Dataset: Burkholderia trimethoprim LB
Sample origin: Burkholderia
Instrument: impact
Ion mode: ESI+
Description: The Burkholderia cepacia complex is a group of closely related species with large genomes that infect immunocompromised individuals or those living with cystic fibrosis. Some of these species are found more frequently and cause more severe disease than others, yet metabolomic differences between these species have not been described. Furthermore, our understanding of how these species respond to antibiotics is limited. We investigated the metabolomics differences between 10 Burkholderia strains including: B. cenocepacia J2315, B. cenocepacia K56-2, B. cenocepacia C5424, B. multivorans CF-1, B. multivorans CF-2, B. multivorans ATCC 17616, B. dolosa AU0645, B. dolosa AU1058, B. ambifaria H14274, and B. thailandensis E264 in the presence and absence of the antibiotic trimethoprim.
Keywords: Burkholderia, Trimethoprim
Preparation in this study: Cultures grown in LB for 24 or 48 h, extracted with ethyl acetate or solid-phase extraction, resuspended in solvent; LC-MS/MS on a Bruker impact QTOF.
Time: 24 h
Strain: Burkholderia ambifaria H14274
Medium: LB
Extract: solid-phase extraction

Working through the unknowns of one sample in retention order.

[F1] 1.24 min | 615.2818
Main peaks, >10%: [70.0654 [C4H8N+], 129.1022 [C6H13N2O+], 240.1349 [C11H18N3O3+], 247.1110, 291.1451, 369.1784, 615.2806 [C26H43N6O9S+ (precursor)]]
Other peaks, <10%: [84.0809 [C5H10N+], 130.1057, 139.0865 [C7H11N2O+], 150.0587 [C5H12NO2S+], 181.0976 [C9H13N2O2+], 195.1128 [C10H15N2O2+], 209.0927 [C10H13N2O3+], 222.1244 [C11H16N3O2+], 248.1143, 286.1409, 292.1483, 351.1651]
-> Ion C26H43N6O9S+, likely [M+H]+ of C26H42N6O9S; structure open. A better scan would help confirm this.
Candidates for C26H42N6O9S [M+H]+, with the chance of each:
- CSCCC(NC(=O)C1CCCN1C(=O)C(CCC(=O)O)NC(=O)C(CCCCN)NC(=O)C1CCC(=O)N1)C(=O)O (in silico), p=0.17
- none of these, p=0.83

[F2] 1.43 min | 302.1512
Main peaks, >10%: [70.0653 [C4H8N+], 86.0970 [C5H12N+], 146.0606 [C9H8NO+], 159.0918 [C10H11N2+], 188.0706 [C11H10NO2+], 195.0917 [C13H11N2+], 205.0969 [C11H13N2O2+ loss of C5H7NO], 302.1507 [C16H20N3O3+ (precursor)]]
Other peaks, <10%: [72.0812 [C4H10N+], 84.0446 [C4H6NO+], 84.0811 [C5H10N+], 110.0713 [C5H8N3+], 130.0493 [C5H8NO3+], 130.0648 [C9H8N+], 132.0813 [C9H10N+], 157.1339, 185.1275, 285.1247]
-> [M+H]+ of C16H19N3O3; a weak lead is prolyltryptophan, O=C(O)C(Cc1c[nH]c2ccccc12)NC(=O)C1CCCN1 or something close to it. Likely class: Carboxylic acids and derivatives.
Candidates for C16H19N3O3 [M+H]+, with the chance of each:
- prolyltryptophan, O=C(O)C(Cc1c[nH]c2ccccc12)NC(=O)C1CCCN1, p=0.66
- none of these, p=0.34

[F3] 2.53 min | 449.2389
Main peaks, >10%: [70.0653 [C4H8N+], 180.0207, 222.0319, 239.0581 [C14H9NO3+•], 279.1338 [C14H19N2O4+], 280.1373]
Other peaks, <10%: [72.0808 [C4H10N+], 86.0972 [C5H12N+], 136.0758 [C8H10NO+], 143.1179 [C7H15N2O+], 193.0519, 210.0806, 223.0346, 224.0294 [C8H6N3O5+], 240.0625, 241.0544, 449.2392 [C22H33N4O6+ (precursor)]]
-> Tentative composition C22H33N4O6+.

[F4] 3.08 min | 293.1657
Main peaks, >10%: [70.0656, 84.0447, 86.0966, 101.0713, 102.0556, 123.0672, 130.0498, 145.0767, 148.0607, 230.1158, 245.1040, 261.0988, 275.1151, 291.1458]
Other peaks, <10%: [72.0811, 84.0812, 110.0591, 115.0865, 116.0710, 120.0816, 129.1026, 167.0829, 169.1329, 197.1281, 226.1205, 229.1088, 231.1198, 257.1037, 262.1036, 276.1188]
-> Fragments with one fitting formula: 145.0767 C9H9N2+, 130.0498 C5H8NO3+, 129.1026 C6H13N2O+, 116.0710 C5H10NO2+, 115.0865 C5H11N2O+, 102.0556 C4H8NO2+, 101.0713 C4H9N2O+, 86.0966 C5H12N+, 84.0812 C5H10N+, 84.0447 C4H6NO+, 72.0811 C4H10N+, 70.0656 C4H8N+.

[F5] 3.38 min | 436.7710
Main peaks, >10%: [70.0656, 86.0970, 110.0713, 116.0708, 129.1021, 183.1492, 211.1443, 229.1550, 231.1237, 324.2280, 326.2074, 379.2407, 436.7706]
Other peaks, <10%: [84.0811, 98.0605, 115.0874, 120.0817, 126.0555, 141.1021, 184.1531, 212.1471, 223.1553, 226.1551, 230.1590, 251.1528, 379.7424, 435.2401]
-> Fragments with one fitting formula: 141.1021 C7H13N2O+, 129.1021 C6H13N2O+, 126.0555 C6H8NO2+, 116.0708 C5H10NO2+, 110.0713 C5H8N3+, 98.0605 C5H8NO+, 86.0970 C5H12N+, 84.0811 C5H10N+, 70.0656 C4H8N+.

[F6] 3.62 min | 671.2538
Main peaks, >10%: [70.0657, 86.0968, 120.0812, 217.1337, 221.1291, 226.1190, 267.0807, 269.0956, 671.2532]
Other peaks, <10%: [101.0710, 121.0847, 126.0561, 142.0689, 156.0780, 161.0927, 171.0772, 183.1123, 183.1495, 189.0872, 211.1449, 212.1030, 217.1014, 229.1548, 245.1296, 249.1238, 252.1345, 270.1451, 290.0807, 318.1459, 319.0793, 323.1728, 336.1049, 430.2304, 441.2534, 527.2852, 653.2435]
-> Fragments with one fitting formula: 120.0812 C8H10N+, 101.0710 C4H9N2O+, 86.0968 C5H12N+, 70.0657 C4H8N+.

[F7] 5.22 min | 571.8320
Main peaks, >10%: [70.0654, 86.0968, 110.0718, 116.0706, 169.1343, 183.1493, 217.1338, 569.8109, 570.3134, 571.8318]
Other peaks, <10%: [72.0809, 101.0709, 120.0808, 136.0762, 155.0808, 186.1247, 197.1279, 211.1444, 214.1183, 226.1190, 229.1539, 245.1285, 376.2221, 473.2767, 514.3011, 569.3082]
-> Fragments with one fitting formula: 169.1343 C9H17N2O+, 136.0762 C8H10NO+, 120.0808 C8H10N+, 116.0706 C5H10NO2+, 101.0709 C4H9N2O+, 86.0968 C5H12N+, 72.0809 C4H10N+, 70.0654 C4H8N+.

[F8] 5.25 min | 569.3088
Main peaks, >10%: [70.0654 [C4H8N+], 86.0966 [C5H12N+], 110.0715 [C5H8N3+], 116.0705 [C5H10NO2+], 120.0811 [C8H10N+], 136.0754 [C8H10NO+], 155.0820 [C7H11N2O2+], 183.1492, 217.1336 [C13H17N2O+], 229.1547 [C11H21N2O3+], 569.3085 [C29H41N6O6+ (precursor)]]
Other peaks, <10%: [72.0809 [C4H10N+], 211.1445 [C11H19N2O2+], 233.1278 [C13H17N2O2+], 235.1184, 253.1297 [C11H17N4O3+], 261.1234 [C14H17N2O3+], 326.2085 [C16H28N3O4+], 337.2230 [C17H29N4O3+], 365.2207]
-> Tentative composition C29H41N6O6+. This ion alone may not settle the call.

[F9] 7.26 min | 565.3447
Main peaks, >10%: [229.1548 [C11H21N2O3+], 294.1673 [C14H25NNaO4+], 295.1706]
Other peaks, <10%: [70.0652 [C4H8N+], 110.0713]
-> Tentative composition C28H50N2NaO8+. This ion alone may not settle the call.

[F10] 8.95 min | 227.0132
Main peaks, >10%: [156.0679, 157.0746, 164.0259 [C9H7ClN+ loss of CH2ClN], 191.0367 [C10H8ClN2+ loss of HCl], 192.0442 [C10H9ClN2+•], 193.0344, 194.0414, 227.0133 [C10H9Cl2N2+ (precursor)]]
Other peaks, <10%: [129.0569, 130.0647 [C9H8N+ loss of CHCl2N], 155.0602, 165.0307, 166.0232]
-> Ion C10H9Cl2N2+, likely [M+H]+ of C10H8Cl2N2; structure open.
Candidates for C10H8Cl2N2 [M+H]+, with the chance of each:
- aminopyrrolnitrin, Nc1c(Cl)cccc1-c1c[nH]cc1Cl, p=0.42
- none of these, p=0.58
